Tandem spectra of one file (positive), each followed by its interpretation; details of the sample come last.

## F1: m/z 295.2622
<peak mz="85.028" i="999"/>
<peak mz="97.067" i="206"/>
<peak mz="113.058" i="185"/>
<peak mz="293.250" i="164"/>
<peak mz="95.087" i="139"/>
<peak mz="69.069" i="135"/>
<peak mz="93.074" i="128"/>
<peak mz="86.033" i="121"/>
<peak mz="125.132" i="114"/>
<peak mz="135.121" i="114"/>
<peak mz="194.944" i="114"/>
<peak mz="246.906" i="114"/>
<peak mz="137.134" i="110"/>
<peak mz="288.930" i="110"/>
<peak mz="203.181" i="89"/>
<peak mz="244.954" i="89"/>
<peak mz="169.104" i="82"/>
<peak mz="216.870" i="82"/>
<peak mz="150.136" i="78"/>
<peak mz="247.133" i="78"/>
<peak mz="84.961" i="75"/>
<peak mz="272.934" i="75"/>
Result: Assigned ions: 125.132 C9H17+, 85.028 C4H5O2+, 69.069 C5H9+. Tentative composition C19H35O2+. tR 278 s.

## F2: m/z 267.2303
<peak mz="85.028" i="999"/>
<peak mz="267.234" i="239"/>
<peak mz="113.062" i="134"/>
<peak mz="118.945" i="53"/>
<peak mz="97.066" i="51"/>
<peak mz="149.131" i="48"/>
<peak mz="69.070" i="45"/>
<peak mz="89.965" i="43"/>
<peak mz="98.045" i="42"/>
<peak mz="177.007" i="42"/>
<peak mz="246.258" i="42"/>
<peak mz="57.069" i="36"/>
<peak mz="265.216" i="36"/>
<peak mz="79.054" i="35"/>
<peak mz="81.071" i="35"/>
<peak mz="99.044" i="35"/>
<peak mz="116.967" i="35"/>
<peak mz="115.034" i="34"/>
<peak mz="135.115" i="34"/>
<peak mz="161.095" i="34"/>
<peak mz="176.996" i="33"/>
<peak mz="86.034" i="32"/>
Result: The ion is C17H31O2+. This scan alone may not settle the call. Estimated probability 0.97. tR 306 s.
Candidates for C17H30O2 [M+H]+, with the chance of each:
  Hydroprene, CCOC(=O)C=C(C)C=CCC(C)CCCC(C)C (0.29)
  COC1CC2C(C)(CCC3C(C)(C)CCCC32C)O1 (0.05)
  not listed (0.66)

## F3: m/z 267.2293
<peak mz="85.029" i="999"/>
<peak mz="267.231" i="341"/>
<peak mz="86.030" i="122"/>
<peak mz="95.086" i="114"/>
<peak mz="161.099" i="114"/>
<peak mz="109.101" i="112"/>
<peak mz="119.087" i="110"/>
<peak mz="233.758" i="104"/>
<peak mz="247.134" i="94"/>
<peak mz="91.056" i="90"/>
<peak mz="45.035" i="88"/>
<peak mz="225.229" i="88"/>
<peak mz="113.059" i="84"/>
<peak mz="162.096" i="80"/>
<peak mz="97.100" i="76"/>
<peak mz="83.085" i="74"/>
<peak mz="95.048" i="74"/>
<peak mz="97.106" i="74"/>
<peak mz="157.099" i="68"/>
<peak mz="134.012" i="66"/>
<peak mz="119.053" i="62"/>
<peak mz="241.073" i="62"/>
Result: Low-mass fragments fit 83.085 C6H11+. No formula scored well. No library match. tR 358 s.

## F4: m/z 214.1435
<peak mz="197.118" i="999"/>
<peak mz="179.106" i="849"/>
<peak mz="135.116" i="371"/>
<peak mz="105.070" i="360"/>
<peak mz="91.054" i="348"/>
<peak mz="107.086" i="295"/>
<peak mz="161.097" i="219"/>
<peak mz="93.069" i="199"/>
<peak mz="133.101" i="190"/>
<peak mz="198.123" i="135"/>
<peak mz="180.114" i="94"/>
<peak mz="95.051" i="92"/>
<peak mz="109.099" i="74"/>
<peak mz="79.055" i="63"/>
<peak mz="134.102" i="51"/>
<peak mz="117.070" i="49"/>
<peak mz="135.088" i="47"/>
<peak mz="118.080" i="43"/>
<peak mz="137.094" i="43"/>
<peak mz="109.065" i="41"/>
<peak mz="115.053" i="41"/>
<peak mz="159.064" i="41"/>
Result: Neutral losses: NH3 to 197.118, H2O + NH3 to 179.106. Fragments: 179.106 C11H15O2+, 135.116 C10H15+, 105.070 C8H9+, 91.054 C7H7+. Likely formula C11H16O3 ([M+NH4]+, ion C11H20NO3+). Estimated probability 0.98. tR 362 s.
Candidates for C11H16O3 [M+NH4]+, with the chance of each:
  Loliolide, CC1(C)CC(O)CC2(C)OC(=O)C=C12 (0.48)
  8-hydroxy-5,5-dimethyl-4-oxatricyclo[5.2.1.02,6]decan-3-one, CC1(C)OC(=O)C2C3CC(O)C(C3)C21 (0.12)
  not listed (0.40)

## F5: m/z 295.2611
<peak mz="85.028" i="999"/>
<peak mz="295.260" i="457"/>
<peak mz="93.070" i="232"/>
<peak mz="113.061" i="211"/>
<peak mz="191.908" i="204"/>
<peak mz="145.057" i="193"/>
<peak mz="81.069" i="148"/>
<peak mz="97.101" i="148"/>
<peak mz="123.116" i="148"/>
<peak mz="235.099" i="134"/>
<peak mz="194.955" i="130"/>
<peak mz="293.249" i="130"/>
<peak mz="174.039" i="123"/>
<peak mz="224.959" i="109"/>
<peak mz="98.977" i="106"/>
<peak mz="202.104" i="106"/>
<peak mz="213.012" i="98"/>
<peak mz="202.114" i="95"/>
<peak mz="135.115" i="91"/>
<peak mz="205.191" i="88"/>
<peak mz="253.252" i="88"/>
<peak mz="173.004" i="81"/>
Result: Tentative composition C19H35O2+. This scan alone may not settle the call. Estimated probability 0.81. tR 373 s.
Candidates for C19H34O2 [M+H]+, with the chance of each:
  Sterculic acid, CCCCCCCCC1=C(CCCCCCCC(=O)O)C1 (0.07)
  butan-2-yl (2E,4E)-3,7,11-trimethyldodeca-2,4-dienoate, CCC(C)OC(=O)C=C(C)C=CCC(C)CCCC(C)C (0.06)
  propan-2-yl 3,7,10,11-tetramethyldodeca-2,4-dienoate, CC(C=CCC(C)CCC(C)C(C)C)=CC(=O)OC(C)C (0.05)
  propan-2-yl 3,7,11-trimethyltrideca-2,4-dienoate, CCC(C)CCCC(C)CC=CC(C)=CC(=O)OC(C)C (0.03)
  not listed (0.79)

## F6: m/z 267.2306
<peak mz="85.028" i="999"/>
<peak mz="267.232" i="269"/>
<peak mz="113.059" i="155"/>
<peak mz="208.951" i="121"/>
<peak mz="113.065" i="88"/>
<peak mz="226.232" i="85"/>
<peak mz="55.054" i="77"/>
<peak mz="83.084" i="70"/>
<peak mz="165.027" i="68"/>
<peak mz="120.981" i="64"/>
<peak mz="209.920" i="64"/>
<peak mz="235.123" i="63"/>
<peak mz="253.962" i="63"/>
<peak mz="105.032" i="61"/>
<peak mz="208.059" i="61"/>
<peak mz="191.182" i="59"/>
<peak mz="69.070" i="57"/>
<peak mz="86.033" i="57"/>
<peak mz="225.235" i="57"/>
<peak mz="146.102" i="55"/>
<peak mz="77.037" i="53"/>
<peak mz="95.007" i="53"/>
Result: Assigned ions: 113.059 C6H9O2+, 85.028 C4H5O2+, 55.054 C4H7+. Tentative composition C17H31O2+. Estimated probability 0.83. tR 382 s.

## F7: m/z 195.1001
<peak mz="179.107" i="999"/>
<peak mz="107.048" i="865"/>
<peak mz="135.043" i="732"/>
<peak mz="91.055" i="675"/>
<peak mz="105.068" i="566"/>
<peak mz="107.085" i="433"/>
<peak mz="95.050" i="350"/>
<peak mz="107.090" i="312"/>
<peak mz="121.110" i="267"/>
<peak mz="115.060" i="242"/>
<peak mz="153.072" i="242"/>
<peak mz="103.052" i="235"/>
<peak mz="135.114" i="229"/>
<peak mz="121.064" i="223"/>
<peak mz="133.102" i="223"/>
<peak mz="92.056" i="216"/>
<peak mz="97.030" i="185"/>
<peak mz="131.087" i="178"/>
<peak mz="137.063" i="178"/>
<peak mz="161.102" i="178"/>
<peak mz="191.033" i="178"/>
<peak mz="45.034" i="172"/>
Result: The ion is C11H15O3+. This scan alone may not settle the call. Some main peaks are unassigned, so the spectrum may be mixed. tR 394 s.

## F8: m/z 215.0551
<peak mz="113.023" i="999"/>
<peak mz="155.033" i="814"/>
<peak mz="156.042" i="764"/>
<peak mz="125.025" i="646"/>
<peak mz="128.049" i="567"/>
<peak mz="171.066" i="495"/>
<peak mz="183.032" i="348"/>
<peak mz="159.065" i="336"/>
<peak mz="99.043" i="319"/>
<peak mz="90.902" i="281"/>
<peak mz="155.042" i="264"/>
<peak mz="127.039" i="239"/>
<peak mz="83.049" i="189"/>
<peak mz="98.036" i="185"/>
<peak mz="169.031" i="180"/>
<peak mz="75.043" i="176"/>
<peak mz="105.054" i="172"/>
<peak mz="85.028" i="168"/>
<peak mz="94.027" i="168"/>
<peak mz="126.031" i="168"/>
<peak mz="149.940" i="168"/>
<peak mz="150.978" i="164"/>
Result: Neutral losses: CO2 to 171.066. Tentative composition C9H11O6+. This scan alone may not settle the call. tR 395 s.

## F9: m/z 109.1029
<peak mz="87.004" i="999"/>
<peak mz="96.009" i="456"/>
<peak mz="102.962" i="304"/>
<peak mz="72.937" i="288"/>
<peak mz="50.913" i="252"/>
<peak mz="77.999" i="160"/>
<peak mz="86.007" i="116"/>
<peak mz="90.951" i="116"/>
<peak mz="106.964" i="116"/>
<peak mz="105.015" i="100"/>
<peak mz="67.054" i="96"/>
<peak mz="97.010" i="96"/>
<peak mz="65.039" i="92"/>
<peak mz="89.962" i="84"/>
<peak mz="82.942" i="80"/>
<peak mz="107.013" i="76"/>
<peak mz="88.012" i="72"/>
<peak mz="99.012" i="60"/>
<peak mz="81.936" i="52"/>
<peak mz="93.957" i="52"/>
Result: Low-mass fragments fit 65.039 C5H5+. No formula scored well. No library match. tR 398 s.

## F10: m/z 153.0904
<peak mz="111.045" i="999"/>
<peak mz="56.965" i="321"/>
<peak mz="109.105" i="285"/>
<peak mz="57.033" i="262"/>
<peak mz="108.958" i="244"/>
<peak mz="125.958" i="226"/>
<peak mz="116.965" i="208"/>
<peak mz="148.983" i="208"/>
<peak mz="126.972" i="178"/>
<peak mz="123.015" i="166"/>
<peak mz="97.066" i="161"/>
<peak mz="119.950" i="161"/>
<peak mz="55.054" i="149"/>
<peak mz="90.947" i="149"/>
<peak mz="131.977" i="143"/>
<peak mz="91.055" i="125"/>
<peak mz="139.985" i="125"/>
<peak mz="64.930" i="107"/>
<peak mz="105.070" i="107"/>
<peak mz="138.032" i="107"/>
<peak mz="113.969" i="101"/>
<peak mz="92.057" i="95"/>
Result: Neutral losses: C3H6 to 111.045. Main product ions: 111.045 C6H7O2+, 57.033 C3H5O+. The ion is C9H13O2+. Some main peaks are unassigned, so the spectrum may be mixed. tR 400 s.

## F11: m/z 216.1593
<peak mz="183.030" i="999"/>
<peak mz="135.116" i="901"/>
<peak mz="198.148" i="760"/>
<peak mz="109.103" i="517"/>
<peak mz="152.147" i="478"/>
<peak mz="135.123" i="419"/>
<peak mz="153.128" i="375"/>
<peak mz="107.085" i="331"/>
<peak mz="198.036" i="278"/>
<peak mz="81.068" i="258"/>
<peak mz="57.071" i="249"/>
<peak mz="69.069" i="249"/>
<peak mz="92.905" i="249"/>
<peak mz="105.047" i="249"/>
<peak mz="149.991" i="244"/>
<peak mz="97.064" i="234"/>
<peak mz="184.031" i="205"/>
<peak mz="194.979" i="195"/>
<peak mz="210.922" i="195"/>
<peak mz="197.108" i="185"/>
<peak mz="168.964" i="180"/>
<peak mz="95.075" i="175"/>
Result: Fragments: 153.128 C10H17O+, 107.085 C8H11+, 97.064 C6H9O+, 57.071 C4H9+. Tentative composition C11H22NO3+. Some main peaks are unassigned, so the spectrum may be mixed. tR 419 s.

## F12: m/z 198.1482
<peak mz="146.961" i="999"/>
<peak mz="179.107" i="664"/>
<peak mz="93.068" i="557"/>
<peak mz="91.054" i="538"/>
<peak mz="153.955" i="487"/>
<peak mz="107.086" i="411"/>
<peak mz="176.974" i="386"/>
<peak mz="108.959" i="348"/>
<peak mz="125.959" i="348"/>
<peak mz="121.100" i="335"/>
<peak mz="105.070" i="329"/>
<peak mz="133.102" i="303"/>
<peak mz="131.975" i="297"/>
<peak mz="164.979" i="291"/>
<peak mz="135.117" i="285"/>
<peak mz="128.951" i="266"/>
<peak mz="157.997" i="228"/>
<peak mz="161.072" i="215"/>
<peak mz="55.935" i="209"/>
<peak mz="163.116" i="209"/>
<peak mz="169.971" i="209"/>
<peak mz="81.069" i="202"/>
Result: Neutral losses: C3H9NO2 to 107.086. Fragments: 121.100 C9H13+, 107.086 C8H11+, 105.070 C8H9+, 91.054 C7H7+. The ion is C11H20NO2+. Some main peaks are unassigned, so the spectrum may be mixed. tR 419 s.

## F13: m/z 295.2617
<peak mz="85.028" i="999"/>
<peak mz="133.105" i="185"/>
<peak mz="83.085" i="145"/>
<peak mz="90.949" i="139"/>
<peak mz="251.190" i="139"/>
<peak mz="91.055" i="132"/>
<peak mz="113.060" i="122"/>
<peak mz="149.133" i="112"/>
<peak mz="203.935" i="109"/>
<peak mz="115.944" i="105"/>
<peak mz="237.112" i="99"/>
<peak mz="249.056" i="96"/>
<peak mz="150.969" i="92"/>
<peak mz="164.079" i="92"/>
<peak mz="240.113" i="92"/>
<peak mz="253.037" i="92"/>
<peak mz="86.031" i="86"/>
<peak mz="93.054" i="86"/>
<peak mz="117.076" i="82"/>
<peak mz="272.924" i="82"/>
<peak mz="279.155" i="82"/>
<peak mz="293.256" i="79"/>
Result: Tentative composition C19H35O2+. This scan alone may not settle the call. Estimated probability 0.81. tR 420 s.

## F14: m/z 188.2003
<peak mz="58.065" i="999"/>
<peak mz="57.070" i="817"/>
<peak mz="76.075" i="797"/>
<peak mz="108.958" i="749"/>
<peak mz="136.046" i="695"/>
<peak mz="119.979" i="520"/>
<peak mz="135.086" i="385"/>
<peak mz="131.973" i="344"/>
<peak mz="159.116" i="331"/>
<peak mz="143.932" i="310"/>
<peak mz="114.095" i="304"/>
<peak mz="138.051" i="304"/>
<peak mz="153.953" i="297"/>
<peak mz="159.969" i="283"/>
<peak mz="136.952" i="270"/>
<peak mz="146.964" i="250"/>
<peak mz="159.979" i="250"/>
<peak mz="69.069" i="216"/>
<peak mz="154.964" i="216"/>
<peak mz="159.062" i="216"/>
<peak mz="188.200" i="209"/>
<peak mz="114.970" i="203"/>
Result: Fragments: 76.075 C3H10NO+, 69.069 C5H9+, 58.065 C3H8N+, 57.070 C4H9+. Likely formula C11H25NO ([M+H]+, ion C11H26NO+). Some main peaks are unassigned, so the spectrum may be mixed. tR 425 s.

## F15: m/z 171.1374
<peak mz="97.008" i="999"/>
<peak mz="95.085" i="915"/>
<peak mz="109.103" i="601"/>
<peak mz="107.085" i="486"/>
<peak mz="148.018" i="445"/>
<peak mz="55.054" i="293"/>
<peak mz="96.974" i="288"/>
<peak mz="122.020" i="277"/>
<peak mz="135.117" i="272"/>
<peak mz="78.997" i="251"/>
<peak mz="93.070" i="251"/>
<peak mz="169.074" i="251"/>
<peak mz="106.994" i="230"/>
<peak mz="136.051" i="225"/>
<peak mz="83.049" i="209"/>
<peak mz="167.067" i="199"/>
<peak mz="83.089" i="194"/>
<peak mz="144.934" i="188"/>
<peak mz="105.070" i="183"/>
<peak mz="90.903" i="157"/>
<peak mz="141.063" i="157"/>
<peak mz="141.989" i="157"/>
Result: Neutral losses: 2 H2O to 135.117. Fragments: 135.117 C10H15+, 107.085 C8H11+, 95.085 C7H11+, 55.054 C4H7+. Tentative composition C10H19O2+. Some main peaks are unassigned, so the spectrum may be mixed. tR 428 s.

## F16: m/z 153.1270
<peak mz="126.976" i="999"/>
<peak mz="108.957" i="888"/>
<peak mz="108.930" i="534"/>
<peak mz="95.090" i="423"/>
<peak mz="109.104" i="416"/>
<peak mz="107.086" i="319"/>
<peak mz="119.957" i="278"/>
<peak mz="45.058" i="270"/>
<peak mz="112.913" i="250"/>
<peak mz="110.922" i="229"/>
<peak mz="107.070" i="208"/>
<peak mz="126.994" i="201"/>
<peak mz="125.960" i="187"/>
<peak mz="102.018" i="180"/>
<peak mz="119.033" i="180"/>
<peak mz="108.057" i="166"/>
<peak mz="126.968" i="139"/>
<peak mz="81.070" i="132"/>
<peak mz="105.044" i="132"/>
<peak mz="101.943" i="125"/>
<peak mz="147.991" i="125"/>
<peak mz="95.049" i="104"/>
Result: Neutral losses: C2H6O to 107.086. Tentative composition C10H17O+. Some main peaks are unassigned, so the spectrum may be mixed. tR 429 s.

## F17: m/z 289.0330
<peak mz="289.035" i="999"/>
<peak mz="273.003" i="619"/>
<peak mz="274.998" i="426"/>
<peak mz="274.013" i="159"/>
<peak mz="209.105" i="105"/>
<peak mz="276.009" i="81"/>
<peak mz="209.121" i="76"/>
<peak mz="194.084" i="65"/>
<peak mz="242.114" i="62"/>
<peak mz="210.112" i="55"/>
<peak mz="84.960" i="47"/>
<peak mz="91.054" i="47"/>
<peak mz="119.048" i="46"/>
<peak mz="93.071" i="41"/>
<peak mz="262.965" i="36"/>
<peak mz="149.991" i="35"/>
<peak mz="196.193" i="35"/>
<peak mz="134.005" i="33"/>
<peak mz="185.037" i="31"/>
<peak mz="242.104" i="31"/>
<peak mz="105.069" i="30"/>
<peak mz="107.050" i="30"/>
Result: Peaks explained: 273.003 C13H10BrN2+, 149.991 C4H9BrN+, 105.069 C8H9+, 93.071 C7H9+, 91.054 C7H7+. Tentative composition C14H14BrN2+. tR 430 s.

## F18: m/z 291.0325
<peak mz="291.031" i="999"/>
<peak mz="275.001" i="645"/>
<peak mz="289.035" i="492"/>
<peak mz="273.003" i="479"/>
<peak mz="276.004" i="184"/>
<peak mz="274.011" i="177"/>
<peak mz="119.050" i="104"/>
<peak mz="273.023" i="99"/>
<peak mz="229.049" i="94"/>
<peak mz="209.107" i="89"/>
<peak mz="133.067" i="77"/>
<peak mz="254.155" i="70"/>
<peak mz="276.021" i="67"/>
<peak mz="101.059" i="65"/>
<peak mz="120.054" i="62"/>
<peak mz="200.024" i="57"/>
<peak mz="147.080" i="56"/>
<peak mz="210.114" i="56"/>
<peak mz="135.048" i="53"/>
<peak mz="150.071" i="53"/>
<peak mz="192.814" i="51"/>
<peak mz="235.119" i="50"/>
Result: Neutral losses: H2O to 273.023. No formula scored well. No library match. tR 431 s.

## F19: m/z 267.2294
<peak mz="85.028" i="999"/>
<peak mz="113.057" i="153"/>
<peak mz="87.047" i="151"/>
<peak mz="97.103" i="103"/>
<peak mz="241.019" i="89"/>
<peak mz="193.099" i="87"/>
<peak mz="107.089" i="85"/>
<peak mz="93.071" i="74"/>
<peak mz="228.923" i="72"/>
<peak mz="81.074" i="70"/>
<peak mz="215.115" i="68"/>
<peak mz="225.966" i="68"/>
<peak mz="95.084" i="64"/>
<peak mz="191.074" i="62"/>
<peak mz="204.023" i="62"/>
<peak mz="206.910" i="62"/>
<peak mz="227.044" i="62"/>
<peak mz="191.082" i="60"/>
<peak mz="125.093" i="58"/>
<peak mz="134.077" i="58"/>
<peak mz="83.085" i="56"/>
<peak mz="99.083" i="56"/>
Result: No formula scored well. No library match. tR 439 s.

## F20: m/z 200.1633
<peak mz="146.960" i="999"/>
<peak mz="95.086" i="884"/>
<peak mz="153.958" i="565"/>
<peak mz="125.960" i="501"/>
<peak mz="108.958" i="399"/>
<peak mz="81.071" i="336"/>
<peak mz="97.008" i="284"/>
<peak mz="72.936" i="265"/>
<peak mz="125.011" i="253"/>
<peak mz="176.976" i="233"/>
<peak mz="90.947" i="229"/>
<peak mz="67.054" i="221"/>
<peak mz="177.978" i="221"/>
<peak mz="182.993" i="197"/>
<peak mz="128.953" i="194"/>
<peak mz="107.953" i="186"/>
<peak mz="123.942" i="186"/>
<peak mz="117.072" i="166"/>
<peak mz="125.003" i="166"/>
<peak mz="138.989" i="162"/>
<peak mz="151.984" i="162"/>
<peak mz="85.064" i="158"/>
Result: Tentative composition C11H22NO2+. This scan alone may not settle the call. Some main peaks are unassigned, so the spectrum may be mixed. tR 441 s.

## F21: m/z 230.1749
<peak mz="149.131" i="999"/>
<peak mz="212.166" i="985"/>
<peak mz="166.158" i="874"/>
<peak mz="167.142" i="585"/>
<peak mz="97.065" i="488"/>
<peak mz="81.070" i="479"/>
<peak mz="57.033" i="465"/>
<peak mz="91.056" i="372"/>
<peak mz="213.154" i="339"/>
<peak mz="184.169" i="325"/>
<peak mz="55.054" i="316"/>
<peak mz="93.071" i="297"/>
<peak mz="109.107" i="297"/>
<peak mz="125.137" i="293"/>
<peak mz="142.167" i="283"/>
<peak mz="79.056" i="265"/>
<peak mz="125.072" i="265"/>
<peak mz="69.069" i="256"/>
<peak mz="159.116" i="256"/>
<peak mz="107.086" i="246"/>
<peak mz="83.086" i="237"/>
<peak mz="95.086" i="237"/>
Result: Neutral losses: H2O to 212.166, CH2O2 to 184.169, CH2O2 + H2O to 166.158. Assigned ions: 167.142 C11H19O+, 166.158 C11H20N+. The ion is C12H24NO3+. tR 445 s.

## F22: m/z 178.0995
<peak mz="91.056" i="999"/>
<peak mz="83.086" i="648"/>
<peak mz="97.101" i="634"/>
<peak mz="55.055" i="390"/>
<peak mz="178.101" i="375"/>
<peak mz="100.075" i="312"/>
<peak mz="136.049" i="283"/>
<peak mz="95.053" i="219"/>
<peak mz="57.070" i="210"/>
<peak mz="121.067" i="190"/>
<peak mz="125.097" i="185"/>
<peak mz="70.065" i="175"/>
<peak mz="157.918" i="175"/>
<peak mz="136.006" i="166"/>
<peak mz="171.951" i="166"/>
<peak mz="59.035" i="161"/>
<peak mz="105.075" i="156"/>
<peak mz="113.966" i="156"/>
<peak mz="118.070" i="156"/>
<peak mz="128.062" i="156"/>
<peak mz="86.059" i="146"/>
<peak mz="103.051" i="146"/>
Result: Tentative composition C8H17ClNO+. This spectrum alone may not be enough to confirm it. tR 446 s.

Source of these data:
Species: Dictyotales
Instrument: UHPLC-ESI-MS qTof
Preparation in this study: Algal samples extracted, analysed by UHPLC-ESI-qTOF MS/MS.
Study design: Metabolomic profiles of a worldwide collection of brown algae of the order Dictyotales were acquired to link chemistry to phylogeny and environment. Runs are individual algal specimens plus methanol blanks.
Project: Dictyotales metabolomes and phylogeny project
